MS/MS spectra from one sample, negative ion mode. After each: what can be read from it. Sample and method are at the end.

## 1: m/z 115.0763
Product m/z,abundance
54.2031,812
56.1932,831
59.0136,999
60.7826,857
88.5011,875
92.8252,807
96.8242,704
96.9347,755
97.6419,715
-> Composition C6H11O2-; not identified further. A better scan would help confirm this. Some main peaks are unassigned, so the spectrum may be mixed. The spectrum may be mixed. Retention 495 s. Collision energy 35.

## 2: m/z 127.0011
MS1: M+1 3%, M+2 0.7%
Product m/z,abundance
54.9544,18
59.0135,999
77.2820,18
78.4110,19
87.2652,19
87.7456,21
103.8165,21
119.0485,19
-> Best ion formula, uncertain: C3H4NaO4-. This ion alone may not settle the call. Retention 495 s. Collision energy 35.
Peak formulas, by exact mass: 59.0135 C2H3O2- loss of CHNaO2

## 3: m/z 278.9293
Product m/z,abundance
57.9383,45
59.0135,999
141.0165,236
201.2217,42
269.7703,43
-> Likely salt cluster ion: C4H6O8ClNaK-. A better scan would help confirm this. The spectrum may be mixed. Retention 496 s. Collision energy 35.

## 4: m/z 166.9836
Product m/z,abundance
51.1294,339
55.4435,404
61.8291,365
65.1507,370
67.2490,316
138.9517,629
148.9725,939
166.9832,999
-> Reads as inorganic or metal-containing ion. A better scan would help confirm this. Retention 498 s. Collision energy 35.

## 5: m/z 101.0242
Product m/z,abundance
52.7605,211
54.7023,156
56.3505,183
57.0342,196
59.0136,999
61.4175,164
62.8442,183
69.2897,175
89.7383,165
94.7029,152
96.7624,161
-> Composition C4H5O3-; not identified further. Some main peaks are unassigned, so the spectrum may be mixed. Retention 498 s. Collision energy 35.

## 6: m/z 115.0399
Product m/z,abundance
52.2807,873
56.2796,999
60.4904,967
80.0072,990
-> Best ion formula, uncertain: C5H7O3-. A better scan would help confirm this. Some main peaks are unassigned, so the spectrum may be mixed. The spectrum may be mixed. Retention 498 s. Collision energy 35.

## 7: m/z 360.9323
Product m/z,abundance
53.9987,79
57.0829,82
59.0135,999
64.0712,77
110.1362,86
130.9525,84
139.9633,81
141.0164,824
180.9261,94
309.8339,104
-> Tentative formulas, best first: C13H5BrF3O4-, score 0.12. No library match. The spectrum may be mixed. Retention 498 s. Collision energy 35.

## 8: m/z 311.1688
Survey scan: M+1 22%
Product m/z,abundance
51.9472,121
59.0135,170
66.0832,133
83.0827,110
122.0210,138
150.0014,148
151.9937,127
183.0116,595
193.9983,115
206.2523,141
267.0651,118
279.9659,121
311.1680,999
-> Best ion formula, uncertain: C17H27O3S-. A better scan would help confirm this. Retention 498 s. Collision energy 35.

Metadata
Species: Vibrio cholerae
Mass spectrometer: Thermo Fusion Orbitrap
Run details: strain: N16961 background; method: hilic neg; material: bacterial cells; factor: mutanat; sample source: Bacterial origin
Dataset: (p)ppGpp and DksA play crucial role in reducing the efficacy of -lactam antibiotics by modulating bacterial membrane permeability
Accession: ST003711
